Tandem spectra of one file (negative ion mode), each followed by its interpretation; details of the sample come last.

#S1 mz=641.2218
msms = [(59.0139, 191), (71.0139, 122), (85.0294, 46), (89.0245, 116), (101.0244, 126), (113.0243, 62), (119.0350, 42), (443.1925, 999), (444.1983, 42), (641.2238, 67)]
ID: Tentative formulas, best first: C26H42O16P- (score 0.56, explains 100%); C33H37O13- (score 0.10, explains 100%). Fragments with one fitting formula: 101.0244 C4H5O3-, 71.0139 C3H3O2-, 59.0139 C2H3O2-. Energy setting: 27.5.

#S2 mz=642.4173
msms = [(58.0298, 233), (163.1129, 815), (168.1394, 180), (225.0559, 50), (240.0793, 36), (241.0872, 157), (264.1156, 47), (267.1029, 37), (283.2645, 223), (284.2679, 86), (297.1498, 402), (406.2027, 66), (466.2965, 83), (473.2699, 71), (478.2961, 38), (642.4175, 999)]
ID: Tentative formulas, best first: C41H56NO5- (score 0.67, explains 90%). Top candidate: [M-H]- of C41H57NO5. Fragments with one fitting formula: 168.1394 C10H18NO-, 163.1129 C11H15O-, 58.0298 C2H4NO-. Energy setting: 27.5.

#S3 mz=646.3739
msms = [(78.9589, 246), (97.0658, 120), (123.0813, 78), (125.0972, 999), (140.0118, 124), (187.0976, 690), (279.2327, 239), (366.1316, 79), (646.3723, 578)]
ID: Tentative composition C32H57NO10P-. Energy setting: 27.5.

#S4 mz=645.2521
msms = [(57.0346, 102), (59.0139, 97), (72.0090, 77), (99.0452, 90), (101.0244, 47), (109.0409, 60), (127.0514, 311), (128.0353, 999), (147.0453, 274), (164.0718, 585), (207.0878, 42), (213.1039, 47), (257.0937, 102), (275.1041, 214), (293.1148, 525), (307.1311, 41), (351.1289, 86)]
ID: Tentative formulas, best first: C28H41N2O15- (score 0.42, explains 97%). Fragments with one fitting formula: 128.0353 C5H6NO3-, 127.0514 C5H7N2O2-, 57.0346 C3H5O-. Energy setting: 27.5.

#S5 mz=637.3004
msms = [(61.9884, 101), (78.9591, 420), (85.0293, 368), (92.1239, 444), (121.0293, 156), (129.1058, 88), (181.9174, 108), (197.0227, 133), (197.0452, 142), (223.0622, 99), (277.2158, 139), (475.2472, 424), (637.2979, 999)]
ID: Losses from the precursor: C6H10O5 to 475.2472. Fragments with one fitting formula: 85.0293 C4H5O2-. Energy setting: 27.5.

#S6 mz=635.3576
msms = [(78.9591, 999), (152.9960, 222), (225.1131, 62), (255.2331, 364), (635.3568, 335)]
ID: A weak lead: PA 28:2;O3, C31H57O11P, [M-H]-. Estimated probability 0.51. Energy setting: 27.5.

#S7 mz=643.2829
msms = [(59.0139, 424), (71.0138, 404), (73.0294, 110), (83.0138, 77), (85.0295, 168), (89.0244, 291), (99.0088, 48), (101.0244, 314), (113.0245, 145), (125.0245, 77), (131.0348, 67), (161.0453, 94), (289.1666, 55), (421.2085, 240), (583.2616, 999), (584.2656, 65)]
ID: Tentatively C=CC(CCCCC)OC1OC(CO)C(O)C(O)C1OC1OC(COC2OCC(O)C(O)C2O)C(O)C(O)C1O or a related isomer (C25H44O15, [M+CH3COO]-). Estimated probability 0.50. Energy setting: 27.5.

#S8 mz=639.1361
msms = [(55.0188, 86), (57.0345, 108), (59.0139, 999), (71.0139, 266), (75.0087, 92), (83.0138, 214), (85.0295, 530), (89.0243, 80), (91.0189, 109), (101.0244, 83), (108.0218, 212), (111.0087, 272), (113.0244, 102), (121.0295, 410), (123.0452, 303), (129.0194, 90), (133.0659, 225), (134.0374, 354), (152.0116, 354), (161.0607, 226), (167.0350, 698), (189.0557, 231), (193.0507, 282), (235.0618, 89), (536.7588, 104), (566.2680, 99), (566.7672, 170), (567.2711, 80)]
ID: Tentative composition C31H27O15-. Estimated probability 0.72. Energy setting: 27.5.

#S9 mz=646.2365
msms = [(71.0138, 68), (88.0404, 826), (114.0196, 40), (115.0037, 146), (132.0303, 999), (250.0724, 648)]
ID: Tentative composition C29H36N5O12-. Estimated probability 0.61. Energy setting: 27.5.

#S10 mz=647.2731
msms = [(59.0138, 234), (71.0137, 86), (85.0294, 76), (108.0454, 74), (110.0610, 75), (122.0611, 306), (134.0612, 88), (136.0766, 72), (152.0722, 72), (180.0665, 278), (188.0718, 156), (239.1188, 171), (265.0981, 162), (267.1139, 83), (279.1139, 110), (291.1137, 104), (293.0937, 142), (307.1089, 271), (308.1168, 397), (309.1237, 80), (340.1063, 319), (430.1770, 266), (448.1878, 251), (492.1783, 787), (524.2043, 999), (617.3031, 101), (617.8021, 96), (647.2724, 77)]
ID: Fragments with one fitting formula: 122.0611 C7H8NO-, 71.0137 C3H3O2-, 59.0138 C2H3O2-. Energy setting: 27.5.

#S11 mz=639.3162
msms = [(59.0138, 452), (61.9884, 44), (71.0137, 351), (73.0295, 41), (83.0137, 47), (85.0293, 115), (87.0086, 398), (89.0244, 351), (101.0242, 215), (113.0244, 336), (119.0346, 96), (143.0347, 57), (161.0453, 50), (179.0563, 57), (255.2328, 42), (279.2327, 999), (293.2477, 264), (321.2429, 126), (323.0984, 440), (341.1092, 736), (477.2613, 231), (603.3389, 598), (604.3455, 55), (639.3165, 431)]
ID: Losses from the precursor: HCl to 603.3389, C6H10O5 to 477.2613. Fragments with one fitting formula: 87.0086 C3H3O3-, 71.0137 C3H3O2-, 59.0138 C2H3O2-. Energy setting: 27.5.

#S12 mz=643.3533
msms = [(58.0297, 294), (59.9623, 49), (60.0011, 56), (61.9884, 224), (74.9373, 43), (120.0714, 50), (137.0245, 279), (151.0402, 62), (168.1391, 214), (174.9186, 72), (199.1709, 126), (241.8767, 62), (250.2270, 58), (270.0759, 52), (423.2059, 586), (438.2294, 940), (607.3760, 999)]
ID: Losses from the precursor: HCl to 607.3760. Fragments with one fitting formula: 168.1391 C10H18NO-, 58.0297 C2H4NO-. Energy setting: 27.5.

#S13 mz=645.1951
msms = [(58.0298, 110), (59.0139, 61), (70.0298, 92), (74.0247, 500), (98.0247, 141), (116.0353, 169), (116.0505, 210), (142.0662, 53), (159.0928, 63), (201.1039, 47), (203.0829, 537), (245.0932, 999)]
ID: Tentative formulas, best first: C30H33N2O14- (score 0.10, explains 100%). Fragments with one fitting formula: 116.0505 C8H6N-, 116.0353 C4H6NO3-, 74.0247 C2H4NO2-. Often a marker: 74.0247 (glycinate); isomers are possible. Energy setting: 27.5.

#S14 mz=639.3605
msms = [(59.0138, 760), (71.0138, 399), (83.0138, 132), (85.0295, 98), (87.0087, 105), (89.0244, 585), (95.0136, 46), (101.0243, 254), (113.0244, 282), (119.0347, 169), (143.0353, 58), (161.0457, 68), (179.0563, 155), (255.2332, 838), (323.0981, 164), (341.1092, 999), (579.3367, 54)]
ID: Ion C30H55O14-, likely [M+CH3COO]- of C28H52O12; structure open. Estimated probability 0.80. Energy setting: 27.5.
Ranked candidates for C28H52O12 [M+CH3COO]-: alpha,alpha'-Trehalose 6-palmitate, CCCCCCCCCCCCCCCC(=O)OCC1OC(OC2OC(CO)C(O)C(O)C2O)C(O)C(O)C1O 6%; CCCCCCCCCCCCCCCC(=O)OC1C(CO)OC(OC2(CO)OC(CO)C(O)C2O)C(O)C1O 5%; something else 89%

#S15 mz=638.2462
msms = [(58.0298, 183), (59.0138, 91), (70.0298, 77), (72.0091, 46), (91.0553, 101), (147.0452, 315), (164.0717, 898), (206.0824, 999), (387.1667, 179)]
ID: Tentative composition C30H40NO14-. Estimated probability 0.51. Energy setting: 27.5.

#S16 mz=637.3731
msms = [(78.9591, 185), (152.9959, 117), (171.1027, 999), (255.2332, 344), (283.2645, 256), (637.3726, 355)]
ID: Tentative composition C31H58O11P-. Energy setting: 27.5.

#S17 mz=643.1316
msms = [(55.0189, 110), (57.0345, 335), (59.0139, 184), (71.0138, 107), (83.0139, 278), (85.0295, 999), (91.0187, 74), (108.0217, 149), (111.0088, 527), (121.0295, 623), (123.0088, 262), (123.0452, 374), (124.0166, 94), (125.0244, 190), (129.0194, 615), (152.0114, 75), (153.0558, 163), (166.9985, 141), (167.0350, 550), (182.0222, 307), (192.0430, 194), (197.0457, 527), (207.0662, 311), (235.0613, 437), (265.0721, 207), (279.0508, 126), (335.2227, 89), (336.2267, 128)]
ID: Tentative composition C30H27O16-. Estimated probability 0.76. Energy setting: 27.5.

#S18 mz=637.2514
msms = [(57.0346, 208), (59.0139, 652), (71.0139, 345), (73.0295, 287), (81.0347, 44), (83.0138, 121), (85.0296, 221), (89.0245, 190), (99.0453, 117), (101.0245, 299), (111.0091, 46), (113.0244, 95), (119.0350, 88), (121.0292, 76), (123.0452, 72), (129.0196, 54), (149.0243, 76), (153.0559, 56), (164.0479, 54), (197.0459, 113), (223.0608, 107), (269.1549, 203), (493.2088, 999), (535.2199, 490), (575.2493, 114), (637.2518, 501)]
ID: Tentative composition C31H41O14-. Estimated probability 0.59. Energy setting: 27.5.

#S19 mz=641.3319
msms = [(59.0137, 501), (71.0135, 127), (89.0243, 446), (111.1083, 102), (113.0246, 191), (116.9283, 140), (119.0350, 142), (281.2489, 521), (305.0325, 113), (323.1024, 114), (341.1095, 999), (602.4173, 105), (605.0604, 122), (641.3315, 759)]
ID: Fragments with one fitting formula: 113.0246 C5H5O3-, 89.0243 C3H5O3-, 59.0137 C2H3O2-. Often a marker: 113.0246 (hexuronic acid or hexose fragment), 89.0243 (lactate); isomers are possible. Energy setting: 27.5.

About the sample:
Study organism: Glycine max
Instrument: Q Exactive
Project: Reference metabolome of Glycine max, several tissues, redundant spectra removed
